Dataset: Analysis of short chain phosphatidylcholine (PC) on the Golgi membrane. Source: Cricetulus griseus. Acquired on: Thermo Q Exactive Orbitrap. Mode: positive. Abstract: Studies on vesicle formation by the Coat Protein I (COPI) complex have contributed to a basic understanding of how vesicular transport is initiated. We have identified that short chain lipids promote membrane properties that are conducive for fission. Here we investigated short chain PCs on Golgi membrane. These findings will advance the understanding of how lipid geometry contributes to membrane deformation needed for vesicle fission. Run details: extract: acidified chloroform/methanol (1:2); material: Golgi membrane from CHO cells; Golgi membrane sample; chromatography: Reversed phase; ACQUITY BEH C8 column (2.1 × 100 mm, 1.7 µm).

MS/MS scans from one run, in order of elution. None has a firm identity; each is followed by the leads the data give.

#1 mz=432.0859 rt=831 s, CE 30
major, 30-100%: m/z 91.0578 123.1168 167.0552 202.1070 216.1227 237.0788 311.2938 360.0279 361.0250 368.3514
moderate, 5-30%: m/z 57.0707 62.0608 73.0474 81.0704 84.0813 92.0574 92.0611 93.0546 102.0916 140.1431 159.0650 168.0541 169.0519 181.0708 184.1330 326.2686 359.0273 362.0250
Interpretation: Tentative formulas, best first: C19H18N3O7S+ 0.74. Top candidate: [M+H]+ of C19H17N3O7S. Assuming C19H18N3O7S+: main product ions: 360.0279 C15H10N3O6S+, 167.0552 C5H11O6+, 159.0650 C7H11O4+, 93.0546 C3H9O3+, 84.0813 C5H10N+, 81.0704 C6H9+, 62.0608 C2H8NO+, 57.0707 C4H9+. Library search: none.

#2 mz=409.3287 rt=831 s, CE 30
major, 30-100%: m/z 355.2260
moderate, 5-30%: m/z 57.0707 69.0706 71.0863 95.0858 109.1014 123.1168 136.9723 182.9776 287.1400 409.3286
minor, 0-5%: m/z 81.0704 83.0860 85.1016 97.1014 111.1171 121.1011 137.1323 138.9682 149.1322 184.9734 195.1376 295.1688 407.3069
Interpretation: Low-mass fragments fit 109.1014 C8H13+, 95.0858 C7H11+, 71.0863 C5H11+, 69.0706 C5H9+. Formula: undetermined. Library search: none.

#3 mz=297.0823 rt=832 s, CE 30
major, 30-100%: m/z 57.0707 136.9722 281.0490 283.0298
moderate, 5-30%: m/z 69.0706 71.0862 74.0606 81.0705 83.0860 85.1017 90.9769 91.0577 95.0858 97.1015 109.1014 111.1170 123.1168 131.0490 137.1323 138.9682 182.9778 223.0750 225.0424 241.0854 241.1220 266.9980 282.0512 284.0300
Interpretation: Low-mass fragments fit 95.0858 C7H11+, 85.1017 C6H13+, 83.0860 C6H11+, 81.0705 C6H9+, 74.0606 C3H8NO+, 71.0862 C5H11+, 69.0706 C5H9+. Formula: undetermined. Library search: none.

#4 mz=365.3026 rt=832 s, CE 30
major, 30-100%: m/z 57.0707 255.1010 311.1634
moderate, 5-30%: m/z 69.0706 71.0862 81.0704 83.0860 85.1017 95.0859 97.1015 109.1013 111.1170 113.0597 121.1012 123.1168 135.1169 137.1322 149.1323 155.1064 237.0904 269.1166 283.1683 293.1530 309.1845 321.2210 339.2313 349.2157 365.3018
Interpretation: Low-mass fragments fit 149.1323 C11H17+, 137.1322 C10H17+, 135.1169 C10H15+, 121.1012 C9H13+, 113.0597 C6H9O2+, 111.1170 C8H15+, 109.1013 C8H13+, 97.1015 C7H13+, 95.0859 C7H11+, 85.1017 C6H13+, 83.0860 C6H11+, 81.0704 C6H9+, 71.0862 C5H11+, 69.0706 C5H9+. Formula: undetermined. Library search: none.

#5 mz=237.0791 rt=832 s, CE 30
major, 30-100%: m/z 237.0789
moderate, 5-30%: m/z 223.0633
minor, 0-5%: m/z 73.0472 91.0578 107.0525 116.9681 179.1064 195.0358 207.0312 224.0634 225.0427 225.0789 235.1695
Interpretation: Reads as siloxane background ion. (p = 0.95)

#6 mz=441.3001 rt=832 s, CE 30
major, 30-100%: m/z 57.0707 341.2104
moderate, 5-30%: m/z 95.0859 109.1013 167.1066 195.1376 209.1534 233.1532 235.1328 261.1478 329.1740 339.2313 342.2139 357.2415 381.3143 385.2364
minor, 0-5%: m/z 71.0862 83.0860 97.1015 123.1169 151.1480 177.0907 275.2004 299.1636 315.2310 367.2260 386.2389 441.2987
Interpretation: Tentative composition C28H41O4+.

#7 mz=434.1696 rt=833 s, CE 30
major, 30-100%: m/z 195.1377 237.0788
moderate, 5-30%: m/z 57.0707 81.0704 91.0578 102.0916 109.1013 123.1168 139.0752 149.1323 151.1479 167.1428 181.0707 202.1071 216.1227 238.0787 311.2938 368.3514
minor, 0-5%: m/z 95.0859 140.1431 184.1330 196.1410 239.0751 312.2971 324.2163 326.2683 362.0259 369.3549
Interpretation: Low-mass fragments fit 151.1479 C11H19+, 149.1323 C11H17+, 109.1013 C8H13+, 102.0916 C5H12NO+, 81.0704 C6H9+. Formula: undetermined. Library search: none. The spectrum may be mixed.

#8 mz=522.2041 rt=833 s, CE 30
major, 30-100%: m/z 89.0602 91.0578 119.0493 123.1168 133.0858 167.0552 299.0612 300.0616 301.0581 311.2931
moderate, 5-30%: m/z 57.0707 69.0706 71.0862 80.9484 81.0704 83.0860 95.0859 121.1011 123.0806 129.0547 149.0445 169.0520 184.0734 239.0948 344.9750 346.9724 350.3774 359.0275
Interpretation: Low-mass fragments fit 133.0858 C6H13O3+, 129.0547 C6H9O3+, 123.0806 C8H11O+, 121.1011 C9H13+, 95.0859 C7H11+, 89.0602 C4H9O2+, 83.0860 C6H11+, 81.0704 C6H9+, 71.0862 C5H11+, 69.0706 C5H9+. Often a marker: 133.0858 (polyethylene glycol unit), 89.0602 (polyethylene glycol unit); isomers are possible. Formula: undetermined. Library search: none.

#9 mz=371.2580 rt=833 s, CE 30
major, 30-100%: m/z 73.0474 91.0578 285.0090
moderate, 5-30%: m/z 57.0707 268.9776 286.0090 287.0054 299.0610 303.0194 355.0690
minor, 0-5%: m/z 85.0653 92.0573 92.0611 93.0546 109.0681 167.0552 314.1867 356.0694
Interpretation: Reads as siloxane background ion. (p = 0.95) The spectrum may be mixed.

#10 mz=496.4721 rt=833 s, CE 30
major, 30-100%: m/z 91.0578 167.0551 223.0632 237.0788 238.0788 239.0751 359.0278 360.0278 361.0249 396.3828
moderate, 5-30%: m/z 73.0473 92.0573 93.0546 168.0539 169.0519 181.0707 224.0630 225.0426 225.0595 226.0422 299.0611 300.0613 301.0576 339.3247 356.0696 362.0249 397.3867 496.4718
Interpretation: Low-mass fragments fit 93.0546 C3H9O3+. Formula: undetermined. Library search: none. The spectrum may be mixed.

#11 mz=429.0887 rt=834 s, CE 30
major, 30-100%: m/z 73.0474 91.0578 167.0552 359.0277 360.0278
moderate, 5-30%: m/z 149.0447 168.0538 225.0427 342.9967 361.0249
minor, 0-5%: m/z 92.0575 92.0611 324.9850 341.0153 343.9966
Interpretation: Reads as siloxane background ion. (p = 0.95)

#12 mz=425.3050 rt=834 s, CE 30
major, 30-100%: m/z 57.0707 [C4H9+] 109.1013 [C8H13+] 313.1791 314.1859 369.2416 370.2474 425.3041 [C28H41O3+ (precursor)]
moderate, 5-30%: m/z 71.0862 [C5H11+] 83.0860 [C6H11+] 95.0859 [C7H11+] 123.1168 125.0960 [C8H13O+] 139.0752 [C8H11O2+] 149.1323 [C11H17+] 151.1479 [C11H19+] 167.1427 [C11H19O+] 168.1018 182.9778 195.1376 [C12H19O2+] 215.1427 [C15H19O+] 239.1638 [C14H23O3+] 245.1535 [C16H21O2+] 257.1170 [C16H17O3+] 271.2052 [C19H27O+] 285.1839 341.2468 342.2501 397.3098 [C27H41O2+ (CO lost)]
Interpretation: C28H41O3+; most likely C28H40O3 as [M+H]+. No structure assigned. (p = 0.81)

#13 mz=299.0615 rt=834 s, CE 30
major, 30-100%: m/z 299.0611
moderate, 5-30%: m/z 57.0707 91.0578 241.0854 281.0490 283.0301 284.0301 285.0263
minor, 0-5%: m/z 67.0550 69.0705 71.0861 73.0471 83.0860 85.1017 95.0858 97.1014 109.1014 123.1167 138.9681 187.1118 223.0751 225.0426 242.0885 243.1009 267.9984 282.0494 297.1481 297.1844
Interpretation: Low-mass fragments fit 97.1014 C7H13+, 95.0858 C7H11+, 85.1017 C6H13+, 83.0860 C6H11+, 71.0861 C5H11+, 69.0705 C5H9+, 67.0550 C5H7+. Formula: undetermined. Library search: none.

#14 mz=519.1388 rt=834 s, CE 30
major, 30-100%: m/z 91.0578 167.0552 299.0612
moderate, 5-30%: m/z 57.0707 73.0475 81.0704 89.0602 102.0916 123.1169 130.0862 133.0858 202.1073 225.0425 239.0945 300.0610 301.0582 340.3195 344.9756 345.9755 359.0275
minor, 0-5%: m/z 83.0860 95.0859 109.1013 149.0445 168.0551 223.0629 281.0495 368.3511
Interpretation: Reads as siloxane background ion. (p = 0.95)

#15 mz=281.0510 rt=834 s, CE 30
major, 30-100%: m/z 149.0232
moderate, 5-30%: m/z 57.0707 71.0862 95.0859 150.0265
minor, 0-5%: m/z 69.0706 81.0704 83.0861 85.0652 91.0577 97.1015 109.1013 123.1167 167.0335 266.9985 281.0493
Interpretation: Low-mass fragments fit 71.0862 C5H11+. Formula: undetermined. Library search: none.

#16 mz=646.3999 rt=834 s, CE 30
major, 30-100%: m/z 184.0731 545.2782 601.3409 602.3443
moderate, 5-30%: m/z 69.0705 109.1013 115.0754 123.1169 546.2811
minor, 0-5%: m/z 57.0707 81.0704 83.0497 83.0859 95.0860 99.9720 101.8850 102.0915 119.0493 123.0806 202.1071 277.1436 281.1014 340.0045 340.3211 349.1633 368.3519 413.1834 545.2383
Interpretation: Low-mass fragments fit 115.0754 C6H11O2+, 109.1013 C8H13+, 69.0705 C5H9+. Formula: undetermined. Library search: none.

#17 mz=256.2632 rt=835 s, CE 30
major, 30-100%: m/z 57.0707 [C4H9+] 256.2629 [C16H34NO+ (precursor)]
moderate, 5-30%: m/z 71.0862 [C5H11+] 83.0860 [C6H11+] 88.0761 [C4H10NO+] 195.1377
minor, 0-5%: m/z 55.0550 [C4H7+] 69.0705 [C5H9+] 81.0704 [C6H9+] 85.1016 [C6H13+] 89.0602 95.0858 [C7H11+] 97.0652 [C6H9O+] 97.1015 [C7H13+] 102.0916 [C5H12NO+] 103.0756 107.0857 [C8H11+] 109.1013 [C8H13+] 111.0806 [C7H11O+] 116.1070 121.1012 123.1168 125.0960 [C8H13O+] 141.0002 149.1322 158.0267 201.0542 225.0428
Interpretation: C16H34NO+; most likely C16H33NO as [M+H]+. No structure assigned. (p = 0.85).
Chance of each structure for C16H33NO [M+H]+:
- Palmitamide, CCCCCCCCCCCCCCCC(N)=O (0.30)
- something else (0.70)

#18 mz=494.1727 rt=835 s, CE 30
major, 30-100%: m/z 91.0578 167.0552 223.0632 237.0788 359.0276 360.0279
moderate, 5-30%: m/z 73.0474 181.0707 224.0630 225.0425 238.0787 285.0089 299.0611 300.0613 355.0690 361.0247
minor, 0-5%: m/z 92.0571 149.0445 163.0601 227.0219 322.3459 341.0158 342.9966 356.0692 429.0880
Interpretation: Reads as siloxane background ion. (p = 0.95)

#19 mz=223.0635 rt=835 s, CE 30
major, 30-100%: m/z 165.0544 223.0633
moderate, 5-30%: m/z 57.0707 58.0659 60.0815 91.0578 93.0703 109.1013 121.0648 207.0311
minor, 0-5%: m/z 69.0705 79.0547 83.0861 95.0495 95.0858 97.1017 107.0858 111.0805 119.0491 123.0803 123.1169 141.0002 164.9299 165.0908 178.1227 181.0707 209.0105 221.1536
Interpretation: Low-mass fragments fit 121.0648 C8H9O+, 107.0858 C8H11+, 95.0858 C7H11+, 95.0495 C6H7O+, 93.0703 C7H9+, 83.0861 C6H11+, 79.0547 C6H7+, 69.0705 C5H9+. Formula: undetermined. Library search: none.
